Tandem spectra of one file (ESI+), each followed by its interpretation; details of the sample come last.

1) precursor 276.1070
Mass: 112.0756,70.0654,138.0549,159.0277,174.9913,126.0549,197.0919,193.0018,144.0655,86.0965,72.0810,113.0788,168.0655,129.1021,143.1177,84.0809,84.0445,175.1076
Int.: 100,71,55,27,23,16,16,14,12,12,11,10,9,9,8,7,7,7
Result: Tentatively N-Acetylmuramic Acid, CC(=O)NC1C(O)OC(CO)C(O)C1OC(C)C(=O)O or a related isomer (C11H19NO8, [M+H-H2O]+). Estimated probability 0.60. Eluted at 0.4 min.
Structure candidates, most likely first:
- N-Acetylmuramic Acid, CC(=O)NC1C(O)OC(CO)C(O)C1OC(C)C(=O)O as [M+H-H2O]+ (0.48)
- CC(O)=NC1C2OCC(O2)C(O)C1OC(C)C(=O)O as [M+H]+ (0.20)
- C=CC(=O)N(C(C)=O)C1C(O)OC(CO)C(O)C1O as [M+H]+ (0.10)
- none of these (0.22)
Peaks:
- 70.0654 C4H8N+
- 72.0810 C4H10N+
- 84.0445 C4H6NO+
- 84.0809 C5H10N+
- 86.0965 C5H12N+
- 112.0756 C6H10NO+
- 126.0549 C6H8NO2+
- 138.0549 C7H8NO2+
- 144.0655 C6H10NO3+
- 159.0277 C6H7O5+
- 168.0655 C8H10NO3+

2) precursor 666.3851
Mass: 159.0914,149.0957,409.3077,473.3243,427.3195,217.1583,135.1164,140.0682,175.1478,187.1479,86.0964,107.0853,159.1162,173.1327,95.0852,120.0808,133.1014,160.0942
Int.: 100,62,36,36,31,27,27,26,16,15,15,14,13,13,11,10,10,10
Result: C35H56NO11+; most likely C35H52O11 as [M+NH4]+. No structure assigned. This scan alone may not settle the call. Estimated probability 0.84. Eluted at 3.5 min.
Peaks:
- 95.0852 C7H11+
- 107.0853 C8H11+
- 133.1014 C10H13+
- 135.1164 C10H15+
- 149.0957 C10H13O+
- 159.1162 C12H15+
- 173.1327 C13H17+
- 175.1478 C13H19+
- 187.1479 C14H19+
- 217.1583 C15H21O+
- 409.3077 C28H41O2+
- 427.3195 C28H43O3+
- 473.3243 C29H45O5+

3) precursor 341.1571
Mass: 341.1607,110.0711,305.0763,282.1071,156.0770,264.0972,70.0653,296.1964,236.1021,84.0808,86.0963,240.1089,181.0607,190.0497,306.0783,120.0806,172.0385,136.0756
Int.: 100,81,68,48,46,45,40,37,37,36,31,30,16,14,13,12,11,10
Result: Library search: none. Formula: undetermined. Fragments with one fitting formula: 120.0806 C8H10N+, 110.0711 C5H8N3+, 86.0963 C5H12N+, 84.0808 C5H10N+, 70.0653 C4H8N+. Eluted at 0.8 min.

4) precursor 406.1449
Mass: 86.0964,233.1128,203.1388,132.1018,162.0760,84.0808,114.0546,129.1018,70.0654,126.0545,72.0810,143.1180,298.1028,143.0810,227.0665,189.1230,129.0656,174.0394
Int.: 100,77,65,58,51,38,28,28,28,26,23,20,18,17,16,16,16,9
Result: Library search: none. Candidate ion formulas, none certain: C15H24N3O10+ (97% of fragment height); C19H24N3O5S+ (100% of fragment height). If right, neutral C15H23N3O10, [M+H]+. If C15H24N3O10+: peaks explained: 298.1028 C12H16N3O6+, 233.1128 C9H17N2O5+, 227.0665 C9H11N2O5+, 203.1388 C9H19N2O3+, 189.1230 C8H17N2O3+, 174.0394 C6H8NO5+, 162.0760 C6H12NO4+, 143.1180 C7H15N2O+, 143.0810 C6H11N2O2+, 132.1018 C6H14NO2+, 129.1018 C6H13N2O+, 129.0656 C5H9N2O2+, 126.0545 C6H8NO2+, 114.0546 C5H8NO2+, 86.0964 C5H12N+, 84.0808 C5H10N+, 72.0810 C4H10N+, 70.0654 C4H8N+. Eluted at 0.6 min.

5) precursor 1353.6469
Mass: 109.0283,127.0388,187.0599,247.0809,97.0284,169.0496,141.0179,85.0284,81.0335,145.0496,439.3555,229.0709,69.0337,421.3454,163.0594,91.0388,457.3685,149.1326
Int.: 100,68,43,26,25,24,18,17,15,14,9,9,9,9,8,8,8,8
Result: C70H89N12O16+; most likely C35H44N6O8 as [2M+H]+. No structure assigned. Another ion of the same compound would help confirm this. Estimated probability 0.79. Eluted at 3.4 min.
Peaks:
- 69.0337 C4H5O+
- 81.0335 C5H5O+
- 85.0284 C4H5O2+
- 91.0388 C3H7O3+
- 97.0284 C5H5O2+
- 109.0283 C6H5O2+
- 127.0388 C6H7O3+
- 141.0179 C6H5O4+
- 145.0496 C6H9O4+
- 149.1326 C11H17+
- 163.0594 C6H11O5+
- 169.0496 C8H9O4+
- 187.0599 C8H11O5+
- 421.3454 C30H45O+
- 457.3685 C30H49O3+

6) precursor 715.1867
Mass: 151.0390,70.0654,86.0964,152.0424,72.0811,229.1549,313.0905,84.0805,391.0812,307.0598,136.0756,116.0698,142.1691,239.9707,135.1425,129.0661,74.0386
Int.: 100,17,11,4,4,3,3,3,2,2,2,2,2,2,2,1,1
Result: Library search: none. Formula: undetermined. Fragments with one fitting formula: 86.0964 C5H12N+, 70.0654 C4H8N+. Eluted at 2.5 min.

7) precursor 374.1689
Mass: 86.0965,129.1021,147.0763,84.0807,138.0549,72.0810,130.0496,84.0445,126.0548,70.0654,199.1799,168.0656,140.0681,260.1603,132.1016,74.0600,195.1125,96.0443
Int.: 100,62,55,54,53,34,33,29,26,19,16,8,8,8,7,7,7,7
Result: C17H25N3NaO5+; most likely C17H25N3O5 as [M+Na]+. No structure assigned. Another ion of the same compound would help confirm this. Estimated probability 0.90. Eluted at 1.1 min.
Peaks:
- 70.0654 C4H8N+
- 72.0810 C4H10N+
- 74.0600 C3H8NO+
- 84.0445 C4H6NO+
- 84.0807 C5H10N+
- 86.0965 C5H12N+
- 96.0443 C5H6NO+
- 126.0548 C6H8NO2+
- 129.1021 C6H13N2O+
- 130.0496 C5H8NO3+
- 132.1016 C6H14NO2+
- 138.0549 C7H8NO2+
- 140.0681 C5H11NNaO2+
- 147.0763 C5H11N2O3+
- 168.0656 C8H10NO3+
- 195.1125 C10H15N2O2+
- 199.1799 C11H23N2O+

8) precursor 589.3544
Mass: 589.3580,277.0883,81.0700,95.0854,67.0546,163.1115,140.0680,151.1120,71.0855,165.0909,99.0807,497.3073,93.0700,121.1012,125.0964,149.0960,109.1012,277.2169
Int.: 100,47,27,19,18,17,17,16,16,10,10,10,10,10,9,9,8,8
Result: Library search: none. Formula: undetermined. Fragments with one fitting formula: 151.1120 C10H15O+, 125.0964 C8H13O+, 109.1012 C8H13+, 99.0807 C6H11O+, 95.0854 C7H11+, 93.0700 C7H9+, 81.0700 C6H9+, 71.0855 C5H11+, 67.0546 C5H7+. Eluted at 5.0 min.

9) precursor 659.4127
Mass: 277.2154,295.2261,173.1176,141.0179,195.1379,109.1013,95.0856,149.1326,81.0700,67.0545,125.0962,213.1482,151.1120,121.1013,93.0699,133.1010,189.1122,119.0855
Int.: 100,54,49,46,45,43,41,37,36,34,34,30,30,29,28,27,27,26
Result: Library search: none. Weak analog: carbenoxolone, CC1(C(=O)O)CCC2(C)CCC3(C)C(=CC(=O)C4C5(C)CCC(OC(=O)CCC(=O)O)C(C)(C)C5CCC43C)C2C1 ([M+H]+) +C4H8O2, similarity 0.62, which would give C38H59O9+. Candidate ion formulas, none certain: C38H59O9+ (100% of fragment height); C31H64O12P+ (100% of fragment height). Fragments with one fitting formula: 173.1176 C9H17O3+, 151.1120 C10H15O+, 149.1326 C11H17+, 133.1010 C10H13+, 125.0962 C8H13O+, 119.0855 C9H11+, 109.1013 C8H13+, 95.0856 C7H11+, 93.0699 C7H9+, 81.0700 C6H9+, 67.0545 C5H7+. Eluted at 5.0 min.

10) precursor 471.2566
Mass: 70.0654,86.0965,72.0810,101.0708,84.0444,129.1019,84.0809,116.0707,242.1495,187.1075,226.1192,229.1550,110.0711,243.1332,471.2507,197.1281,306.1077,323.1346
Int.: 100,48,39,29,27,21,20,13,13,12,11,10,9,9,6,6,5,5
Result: Tentative composition C20H35N6O7+. Another ion of the same compound would help confirm this. Estimated probability 0.66. Eluted at 1.8 min.
Peaks:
- 70.0654 C4H8N+
- 72.0810 C4H10N+
- 84.0444 C4H6NO+
- 84.0809 C5H10N+
- 86.0965 C5H12N+
- 101.0708 C4H9N2O+
- 110.0711 C5H8N3+
- 116.0707 C5H10NO2+
- 129.1019 C6H13N2O+
- 187.1075 C8H15N2O3+
- 197.1281 C10H17N2O2+
- 226.1192 C10H16N3O3+
- 229.1550 C11H21N2O3+
- 242.1495 C11H20N3O3+
- 243.1332 C11H19N2O4+
- 323.1346 C14H19N4O5+
- 471.2507 C20H35N6O7+ precursor

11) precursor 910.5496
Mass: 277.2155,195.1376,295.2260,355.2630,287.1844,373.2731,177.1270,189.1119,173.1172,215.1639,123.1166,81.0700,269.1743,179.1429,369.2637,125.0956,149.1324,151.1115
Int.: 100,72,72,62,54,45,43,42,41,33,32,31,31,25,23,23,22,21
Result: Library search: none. Formula: undetermined. Fragments with one fitting formula: 149.1324 C11H17+, 123.1166 C9H15+, 81.0700 C6H9+. Eluted at 3.7 min.

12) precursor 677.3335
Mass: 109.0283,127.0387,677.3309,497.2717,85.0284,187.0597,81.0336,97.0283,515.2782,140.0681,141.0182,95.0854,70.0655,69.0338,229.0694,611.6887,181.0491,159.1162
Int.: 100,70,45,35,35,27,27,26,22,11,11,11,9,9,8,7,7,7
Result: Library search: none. Formula: undetermined. Neutral losses: C6H12O6 to 497.2717. Fragments with one fitting formula: 159.1162 C12H15+, 95.0854 C7H11+, 85.0284 C4H5O2+, 81.0336 C5H5O+, 70.0655 C4H8N+, 69.0338 C4H5O+. Eluted at 3.4 min.

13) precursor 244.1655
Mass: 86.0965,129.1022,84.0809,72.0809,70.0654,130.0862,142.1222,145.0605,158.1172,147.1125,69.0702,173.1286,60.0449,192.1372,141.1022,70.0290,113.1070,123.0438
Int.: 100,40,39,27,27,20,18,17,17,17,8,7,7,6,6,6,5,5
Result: C11H22N3O3+; most likely C11H21N3O3 as [M+H]+. No structure assigned. Estimated probability 0.82. Eluted at 1.3 min.
Peaks:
- 60.0449 C2H6NO+
- 69.0702 C5H9+
- 70.0290 C3H4NO+
- 70.0654 C4H8N+
- 72.0809 C4H10N+
- 84.0809 C5H10N+
- 86.0965 C5H12N+
- 113.1070 C6H13N2+
- 123.0438 C7H7O2+
- 129.1022 C6H13N2O+
- 130.0862 C6H12NO2+
- 141.1022 C7H13N2O+
- 142.1222 C8H16NO+
- 145.0605 C5H9N2O3+
- 147.1125 C6H15N2O2+
- 158.1172 C8H16NO2+
- 173.1286 C8H17N2O2+

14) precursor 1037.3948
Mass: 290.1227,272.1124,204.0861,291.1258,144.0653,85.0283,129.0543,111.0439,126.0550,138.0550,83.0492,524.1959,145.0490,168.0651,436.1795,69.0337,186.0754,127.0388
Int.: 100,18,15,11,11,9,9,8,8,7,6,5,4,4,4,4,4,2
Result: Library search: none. Formula: undetermined. Fragments with one fitting formula: 144.0653 C6H10NO3+, 138.0550 C7H8NO2+, 126.0550 C6H8NO2+, 85.0283 C4H5O2+. Eluted at 0.5 min.

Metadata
Species: Mus musculus
Mass spectrometer: Q Exactive
Strain: C57BL/6N
Material: feces
Method: C18 UHPLC, Q Exactive, positive mode
Study: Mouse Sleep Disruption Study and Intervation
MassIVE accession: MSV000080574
